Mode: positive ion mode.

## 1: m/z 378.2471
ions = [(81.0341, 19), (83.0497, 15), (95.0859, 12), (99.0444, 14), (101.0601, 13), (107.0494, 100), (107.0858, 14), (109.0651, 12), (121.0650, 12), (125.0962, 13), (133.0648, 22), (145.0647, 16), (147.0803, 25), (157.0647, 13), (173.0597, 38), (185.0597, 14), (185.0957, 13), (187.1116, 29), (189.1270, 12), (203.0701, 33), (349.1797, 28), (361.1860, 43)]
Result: Small ions: 121.0650 C8H9O+, 109.0651 C7H9O+, 107.0858 C8H11+, 107.0494 C7H7O+, 101.0601 C5H9O2+, 99.0444 C5H7O2+, 95.0859 C7H11+, 83.0497 C5H7O+, 81.0341 C5H5O+. No confident formula. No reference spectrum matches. Elutes at 197 s.

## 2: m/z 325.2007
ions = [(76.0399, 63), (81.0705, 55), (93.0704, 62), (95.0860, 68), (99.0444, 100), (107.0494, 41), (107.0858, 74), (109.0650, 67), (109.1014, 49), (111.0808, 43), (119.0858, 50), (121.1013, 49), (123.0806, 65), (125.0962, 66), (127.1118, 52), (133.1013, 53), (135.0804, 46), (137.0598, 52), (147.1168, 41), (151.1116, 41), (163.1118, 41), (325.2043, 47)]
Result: Likely formula C18H28O5 ([M+H]+, ion C18H29O5+). Elutes at 200 s.
Ranked candidates for C18H28O5 [M+H]+: Hymeglusin, CC(=CC(=O)O)C=C(C)CC(C)CCCCC1OC(=O)C1CO (9%); CC12CC3OCCCC3OC1CC1OC3CCCOC3CC1O2 (5%); none of these (86%)
Annotated peaks: 325.2043 precursor; 163.1118 C11H15O+; 151.1116 C10H15O+; 147.1168 C11H15+; 137.0598 C8H9O2+; 135.0804 C9H11O+; 133.1013 C10H13+; 127.1118 C8H15O+; 121.1013 C9H13+; 119.0858 C9H11+; 111.0808 C7H11O+; 109.1014 C8H13+; 109.0650 C7H9O+; 107.0858 C8H11+; 107.0494 C7H7O+; 99.0444 C5H7O2+; 95.0860 C7H11+; 93.0704 C7H9+; 81.0705 C6H9+

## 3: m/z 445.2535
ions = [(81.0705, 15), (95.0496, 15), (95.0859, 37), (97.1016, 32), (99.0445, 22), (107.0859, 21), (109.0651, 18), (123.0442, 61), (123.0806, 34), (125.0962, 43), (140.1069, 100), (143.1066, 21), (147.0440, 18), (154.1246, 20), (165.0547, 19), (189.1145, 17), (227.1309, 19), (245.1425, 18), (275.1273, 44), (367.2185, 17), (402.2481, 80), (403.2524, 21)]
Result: Neutral losses: HNCO to 402.2481. Small ions: 123.0442 C7H7O2+, 109.0651 C7H9O+, 107.0859 C8H11+, 99.0445 C5H7O2+, 97.1016 C7H13+, 95.0859 C7H11+, 95.0496 C6H7O+, 81.0705 C6H9+. No confident formula. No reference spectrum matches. Elutes at 200 s.

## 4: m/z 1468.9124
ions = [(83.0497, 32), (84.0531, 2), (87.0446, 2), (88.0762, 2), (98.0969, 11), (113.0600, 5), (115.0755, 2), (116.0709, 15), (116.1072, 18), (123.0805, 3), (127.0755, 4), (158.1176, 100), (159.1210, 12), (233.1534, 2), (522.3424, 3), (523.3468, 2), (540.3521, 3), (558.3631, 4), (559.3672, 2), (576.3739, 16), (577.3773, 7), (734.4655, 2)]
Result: Small ions: 116.1072 C6H14NO+, 116.0709 C5H10NO2+, 113.0600 C6H9O2+, 98.0969 C6H12N+, 83.0497 C5H7O+. No confident formula. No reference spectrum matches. Elutes at 202 s.

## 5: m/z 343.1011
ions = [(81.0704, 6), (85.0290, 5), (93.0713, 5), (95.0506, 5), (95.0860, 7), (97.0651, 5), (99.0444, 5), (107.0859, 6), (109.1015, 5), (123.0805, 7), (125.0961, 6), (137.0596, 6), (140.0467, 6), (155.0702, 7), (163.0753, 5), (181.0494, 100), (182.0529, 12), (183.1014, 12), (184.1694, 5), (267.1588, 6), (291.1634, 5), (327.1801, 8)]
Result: Neutral losses: C6H10O5 to 181.0494. Small ions: 109.1015 C8H13+, 107.0859 C8H11+, 99.0444 C5H7O2+, 95.0860 C7H11+, 85.0290 C4H5O2+, 81.0704 C6H9+. No confident formula. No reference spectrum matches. Elutes at 206 s.

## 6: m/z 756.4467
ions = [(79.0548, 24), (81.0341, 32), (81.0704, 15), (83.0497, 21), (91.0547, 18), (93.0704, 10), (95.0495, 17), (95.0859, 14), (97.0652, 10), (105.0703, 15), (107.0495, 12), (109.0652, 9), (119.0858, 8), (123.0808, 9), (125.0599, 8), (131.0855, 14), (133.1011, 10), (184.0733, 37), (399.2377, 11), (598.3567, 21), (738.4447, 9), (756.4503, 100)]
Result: Small ions: 133.1011 C10H13+, 131.0855 C10H11+, 125.0599 C7H9O2+, 119.0858 C9H11+, 109.0652 C7H9O+, 107.0495 C7H7O+, 105.0703 C8H9+, 97.0652 C6H9O+, 95.0859 C7H11+, 95.0495 C6H7O+, 93.0704 C7H9+, 91.0547 C7H7+, 83.0497 C5H7O+, 81.0704 C6H9+, 81.0341 C5H5O+, 79.0548 C6H7+. Commonly read as 91.0547 (benzyl or tropylium), though other structures fit. Ranked ion formulas (unconfirmed): C46H62NO8+ 0.23. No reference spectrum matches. Elutes at 208 s.

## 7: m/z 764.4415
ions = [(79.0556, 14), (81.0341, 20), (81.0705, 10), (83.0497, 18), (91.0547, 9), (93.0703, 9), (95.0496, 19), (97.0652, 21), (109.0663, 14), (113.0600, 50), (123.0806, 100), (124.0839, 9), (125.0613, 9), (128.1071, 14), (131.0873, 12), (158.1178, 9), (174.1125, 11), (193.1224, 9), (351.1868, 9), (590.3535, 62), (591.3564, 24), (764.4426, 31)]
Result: Best ion formula, uncertain: C37H66NO15+. Elutes at 210 s.
Annotated peaks: 764.4426 precursor; 590.3535 C29H52NO11+; 193.1224 C12H17O2+; 174.1125 C8H16NO3+; 158.1178 C8H16NO2+; 128.1071 C7H14NO+; 113.0600 C6H9O2+; 97.0652 C6H9O+; 95.0496 C6H7O+; 93.0703 C7H9+; 91.0547 C7H7+; 83.0497 C5H7O+; 81.0705 C6H9+; 81.0341 C5H5O+

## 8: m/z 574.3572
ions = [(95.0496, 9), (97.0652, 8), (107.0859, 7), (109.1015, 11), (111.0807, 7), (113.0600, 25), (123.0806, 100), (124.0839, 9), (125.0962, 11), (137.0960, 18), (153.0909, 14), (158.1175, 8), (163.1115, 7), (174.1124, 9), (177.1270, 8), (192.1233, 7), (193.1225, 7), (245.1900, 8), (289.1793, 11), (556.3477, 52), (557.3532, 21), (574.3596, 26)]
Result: Likely formula C29H51NO10 ([M+H]+, ion C29H52NO10+). Elutes at 216 s.
Annotated peaks: 574.3596 precursor; 556.3477 C29H50NO9+ (H2O lost); 289.1793 C18H25O3+; 245.1900 C17H25O+; 193.1225 C12H17O2+; 192.1233 C8H18NO4+; 177.1270 C12H17O+; 174.1124 C8H16NO3+; 163.1115 C11H15O+; 158.1175 C8H16NO2+; 153.0909 C9H13O2+; 137.0960 C9H13O+; 113.0600 C6H9O2+; 111.0807 C7H11O+; 109.1015 C8H13+; 107.0859 C8H11+; 97.0652 C6H9O+; 95.0496 C6H7O+

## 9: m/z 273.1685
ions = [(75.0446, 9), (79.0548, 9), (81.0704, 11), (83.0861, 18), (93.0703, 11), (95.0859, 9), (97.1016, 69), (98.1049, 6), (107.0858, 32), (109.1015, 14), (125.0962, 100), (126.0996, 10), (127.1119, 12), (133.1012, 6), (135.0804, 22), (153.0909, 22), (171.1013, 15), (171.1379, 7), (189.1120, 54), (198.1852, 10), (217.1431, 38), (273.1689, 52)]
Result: Likely formula C14H24O5 ([M+H]+, ion C14H25O5+). Elutes at 217 s.
Annotated peaks: 273.1689 precursor; 217.1431 C11H21O4+ (C3H4O lost); 189.1120 C9H17O4+ (C5H8O lost); 171.1379 C10H19O2+; 171.1013 C9H15O3+; 153.0909 C9H13O2+; 135.0804 C9H11O+; 133.1012 C10H13+; 127.1119 C8H15O+; 109.1015 C8H13+; 107.0858 C8H11+; 97.1016 C7H13+; 95.0859 C7H11+; 93.0703 C7H9+; 83.0861 C6H11+; 81.0704 C6H9+; 79.0548 C6H7+; 75.0446 C3H7O2+

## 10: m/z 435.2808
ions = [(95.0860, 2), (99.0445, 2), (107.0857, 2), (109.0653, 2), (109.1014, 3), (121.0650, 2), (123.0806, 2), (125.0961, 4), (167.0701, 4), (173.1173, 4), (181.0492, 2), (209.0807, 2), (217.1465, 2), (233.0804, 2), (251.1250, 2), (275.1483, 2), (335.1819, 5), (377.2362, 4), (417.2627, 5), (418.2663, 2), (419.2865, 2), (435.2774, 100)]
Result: Small ions: 121.0650 C8H9O+, 109.1014 C8H13+, 109.0653 C7H9O+, 107.0857 C8H11+, 99.0445 C5H7O2+, 95.0860 C7H11+. No confident formula. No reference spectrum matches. Elutes at 217 s.

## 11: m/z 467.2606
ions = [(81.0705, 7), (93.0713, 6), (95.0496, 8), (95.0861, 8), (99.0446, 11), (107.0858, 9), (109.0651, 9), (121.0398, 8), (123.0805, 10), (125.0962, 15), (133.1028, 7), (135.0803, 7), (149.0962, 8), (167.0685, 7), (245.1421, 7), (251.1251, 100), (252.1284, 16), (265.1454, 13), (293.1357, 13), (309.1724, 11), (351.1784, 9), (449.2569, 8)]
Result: Small ions: 149.0962 C10H13O+, 109.0651 C7H9O+, 107.0858 C8H11+, 99.0446 C5H7O2+, 95.0861 C7H11+, 95.0496 C6H7O+, 81.0705 C6H9+. No confident formula. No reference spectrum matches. Elutes at 219 s.

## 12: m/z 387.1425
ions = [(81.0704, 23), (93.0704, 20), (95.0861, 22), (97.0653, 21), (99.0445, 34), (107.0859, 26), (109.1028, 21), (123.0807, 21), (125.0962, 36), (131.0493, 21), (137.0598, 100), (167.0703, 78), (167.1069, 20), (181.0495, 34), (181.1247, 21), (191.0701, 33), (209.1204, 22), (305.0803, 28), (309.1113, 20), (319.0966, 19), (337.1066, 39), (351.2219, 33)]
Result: Small ions: 107.0859 C8H11+, 99.0445 C5H7O2+, 97.0653 C6H9O+, 95.0861 C7H11+, 93.0704 C7H9+, 81.0704 C6H9+. Ranked ion formulas (unconfirmed): C21H23O7+ 0.48. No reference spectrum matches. Elutes at 220 s.

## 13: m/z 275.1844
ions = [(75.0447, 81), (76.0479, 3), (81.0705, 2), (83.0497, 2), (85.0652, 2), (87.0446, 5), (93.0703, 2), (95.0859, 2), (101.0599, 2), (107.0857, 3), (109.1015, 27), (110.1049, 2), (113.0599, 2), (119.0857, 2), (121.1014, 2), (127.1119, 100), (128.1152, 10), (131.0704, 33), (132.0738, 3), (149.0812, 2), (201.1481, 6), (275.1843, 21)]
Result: Best ion formula, uncertain: C14H27O5+. Elutes at 220 s.
Annotated peaks: 275.1843 precursor; 201.1481 C11H21O3+ (C3H6O2 lost); 131.0704 C6H11O3+; 127.1119 C8H15O+; 109.1015 C8H13+; 87.0446 C4H7O2+; 75.0447 C3H7O2+

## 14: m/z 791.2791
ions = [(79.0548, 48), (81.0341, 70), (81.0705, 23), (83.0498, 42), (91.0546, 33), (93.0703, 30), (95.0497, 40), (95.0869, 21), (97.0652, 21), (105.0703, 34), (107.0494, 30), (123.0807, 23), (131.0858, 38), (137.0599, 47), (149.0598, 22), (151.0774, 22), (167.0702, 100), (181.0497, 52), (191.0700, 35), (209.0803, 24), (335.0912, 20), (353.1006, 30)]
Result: Small ions: 131.0858 C10H11+, 107.0494 C7H7O+, 105.0703 C8H9+, 97.0652 C6H9O+, 95.0497 C6H7O+, 93.0703 C7H9+, 91.0546 C7H7+, 83.0498 C5H7O+, 81.0705 C6H9+, 81.0341 C5H5O+, 79.0548 C6H7+. Commonly read as 91.0546 (benzyl or tropylium), though other structures fit. No confident formula. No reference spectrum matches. Elutes at 222 s.

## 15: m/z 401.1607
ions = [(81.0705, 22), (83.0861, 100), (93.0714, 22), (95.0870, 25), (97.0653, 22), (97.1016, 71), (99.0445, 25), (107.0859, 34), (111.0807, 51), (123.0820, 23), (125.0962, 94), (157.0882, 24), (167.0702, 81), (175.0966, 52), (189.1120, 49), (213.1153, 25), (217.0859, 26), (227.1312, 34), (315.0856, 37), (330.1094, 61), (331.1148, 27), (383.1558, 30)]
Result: [M+H-H2O]+ of C22H26O8, probably syringaresinol, COc1cc(C2OCC3C(c4cc(OC)c(O)c(OC)c4)OCC23)cc(OC)c1O. This scan alone may not settle the call. Elutes at 223 s.
Ranked candidates for C22H26O8 [M+H-H2O]+: syringaresinol, COc1cc(C2OCC3C(c4cc(OC)c(O)c(OC)c4)OCC23)cc(OC)c1O (86%); none of these (14%)
Annotated peaks: 330.1094 C18H18O6+•; 315.0856 C17H15O6+ (C5H10O lost); 217.0859 C13H13O3+; 189.1120 C9H17O4+; 175.0966 C8H15O4+; 167.0702 C9H11O3+; 111.0807 C7H11O+; 107.0859 C8H11+; 99.0445 C5H7O2+; 97.1016 C7H13+; 97.0653 C6H9O+; 83.0861 C6H11+; 81.0705 C6H9+

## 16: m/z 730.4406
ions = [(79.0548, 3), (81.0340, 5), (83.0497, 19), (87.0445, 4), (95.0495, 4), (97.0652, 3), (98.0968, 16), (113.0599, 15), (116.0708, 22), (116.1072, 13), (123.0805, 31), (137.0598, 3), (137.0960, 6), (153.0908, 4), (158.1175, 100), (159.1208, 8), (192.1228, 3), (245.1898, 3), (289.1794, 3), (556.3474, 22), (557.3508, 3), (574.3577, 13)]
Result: Small ions: 116.1072 C6H14NO+, 116.0708 C5H10NO2+, 113.0599 C6H9O2+, 98.0968 C6H12N+, 83.0497 C5H7O+. No confident formula. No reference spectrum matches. Elutes at 225 s.

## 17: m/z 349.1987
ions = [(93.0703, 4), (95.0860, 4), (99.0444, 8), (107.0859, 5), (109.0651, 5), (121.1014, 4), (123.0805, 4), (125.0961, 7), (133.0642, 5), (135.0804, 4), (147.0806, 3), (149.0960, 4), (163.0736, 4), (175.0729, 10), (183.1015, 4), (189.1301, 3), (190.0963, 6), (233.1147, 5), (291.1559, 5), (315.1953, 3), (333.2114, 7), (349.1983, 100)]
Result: Small ions: 121.1014 C9H13+, 109.0651 C7H9O+, 107.0859 C8H11+, 99.0444 C5H7O2+, 95.0860 C7H11+, 93.0703 C7H9+. No confident formula. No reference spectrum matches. Elutes at 226 s.

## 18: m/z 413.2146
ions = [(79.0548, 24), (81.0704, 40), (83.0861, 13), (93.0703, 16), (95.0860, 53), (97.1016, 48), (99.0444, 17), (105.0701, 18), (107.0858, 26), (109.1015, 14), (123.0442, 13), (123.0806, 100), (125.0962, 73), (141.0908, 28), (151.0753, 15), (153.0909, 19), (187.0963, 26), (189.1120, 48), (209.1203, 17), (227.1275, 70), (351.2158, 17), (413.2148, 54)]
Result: Small ions: 123.0442 C7H7O2+, 109.1015 C8H13+, 107.0858 C8H11+, 105.0701 C8H9+, 99.0444 C5H7O2+, 97.1016 C7H13+, 95.0860 C7H11+, 93.0703 C7H9+, 83.0861 C6H11+, 81.0704 C6H9+, 79.0548 C6H7+. Ranked ion formulas (unconfirmed): C21H33O8+ 0.13; C19H34NaO8+ 0.12. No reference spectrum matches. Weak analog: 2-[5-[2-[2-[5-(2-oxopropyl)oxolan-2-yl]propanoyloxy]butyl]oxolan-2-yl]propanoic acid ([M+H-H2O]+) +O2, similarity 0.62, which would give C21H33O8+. Elutes at 227 s.

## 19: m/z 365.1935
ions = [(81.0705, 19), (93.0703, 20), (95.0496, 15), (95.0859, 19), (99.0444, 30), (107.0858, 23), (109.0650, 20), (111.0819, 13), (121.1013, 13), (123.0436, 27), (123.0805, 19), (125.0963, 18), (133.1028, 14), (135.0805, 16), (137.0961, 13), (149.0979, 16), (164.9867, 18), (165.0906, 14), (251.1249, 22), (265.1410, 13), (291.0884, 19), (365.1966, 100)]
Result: Best ion formula, uncertain: C20H29O6+. Elutes at 235 s.
Annotated peaks: 365.1966 precursor; 165.0906 C10H13O2+; 137.0961 C9H13O+; 135.0805 C9H11O+; 123.0436 C7H7O2+; 121.1013 C9H13+; 109.0650 C7H9O+; 107.0858 C8H11+; 99.0444 C5H7O2+; 95.0859 C7H11+; 95.0496 C6H7O+; 93.0703 C7H9+; 81.0705 C6H9+

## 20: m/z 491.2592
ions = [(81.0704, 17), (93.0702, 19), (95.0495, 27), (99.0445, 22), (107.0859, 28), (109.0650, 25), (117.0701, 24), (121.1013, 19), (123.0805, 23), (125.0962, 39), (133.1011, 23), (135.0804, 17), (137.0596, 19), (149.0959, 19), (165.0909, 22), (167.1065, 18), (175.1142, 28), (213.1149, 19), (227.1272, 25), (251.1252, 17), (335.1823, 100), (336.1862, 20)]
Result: Best ion formula, uncertain: C25H40NaO8+. This scan alone may not settle the call. Elutes at 235 s.
Annotated peaks: 335.1823 C17H28NaO5+; 251.1252 C12H20NaO4+; 227.1272 C12H19O4+; 167.1065 C10H15O2+; 165.0909 C10H13O2+; 149.0959 C10H13O+; 137.0596 C8H9O2+; 135.0804 C9H11O+; 133.1011 C10H13+; 121.1013 C9H13+; 117.0701 C9H9+; 109.0650 C7H9O+; 107.0859 C8H11+; 99.0445 C5H7O2+; 95.0495 C6H7O+; 93.0702 C7H9+; 81.0704 C6H9+

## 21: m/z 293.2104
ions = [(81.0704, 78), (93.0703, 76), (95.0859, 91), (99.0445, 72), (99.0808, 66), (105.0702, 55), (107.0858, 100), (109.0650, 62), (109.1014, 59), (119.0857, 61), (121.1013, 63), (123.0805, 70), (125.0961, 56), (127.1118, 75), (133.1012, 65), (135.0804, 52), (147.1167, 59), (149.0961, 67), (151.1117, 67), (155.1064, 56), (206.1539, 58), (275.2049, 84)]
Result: Likely formula C18H28O3 ([M+H]+, ion C18H29O3+). Elutes at 235 s.
Annotated peaks: 155.1064 C9H15O2+; 151.1117 C10H15O+; 149.0961 C10H13O+; 147.1167 C11H15+; 135.0804 C9H11O+; 133.1012 C10H13+; 127.1118 C8H15O+; 121.1013 C9H13+; 119.0857 C9H11+; 109.1014 C8H13+; 109.0650 C7H9O+; 107.0858 C8H11+; 105.0702 C8H9+; 99.0808 C6H11O+; 99.0445 C5H7O2+; 95.0859 C7H11+; 93.0703 C7H9+; 81.0704 C6H9+

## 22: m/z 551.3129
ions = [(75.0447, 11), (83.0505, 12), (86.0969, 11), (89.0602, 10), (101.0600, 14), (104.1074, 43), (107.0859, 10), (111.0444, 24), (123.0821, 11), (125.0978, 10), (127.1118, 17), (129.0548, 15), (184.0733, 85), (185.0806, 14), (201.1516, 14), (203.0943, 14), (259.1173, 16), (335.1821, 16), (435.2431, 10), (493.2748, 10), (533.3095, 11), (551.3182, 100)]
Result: Small ions: 129.0548 C6H9O3+, 127.1118 C8H15O+, 111.0444 C6H7O2+, 107.0859 C8H11+, 104.1074 C5H14NO+, 101.0600 C5H9O2+, 89.0602 C4H9O2+, 86.0969 C5H12N+, 75.0447 C3H7O2+. Commonly read as 104.1074 (choline), though other structures fit. No confident formula. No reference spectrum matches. Elutes at 240 s.

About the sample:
Sample origin: Homo sapiens
MS platform: Q Exactive
Material: skin swab
Data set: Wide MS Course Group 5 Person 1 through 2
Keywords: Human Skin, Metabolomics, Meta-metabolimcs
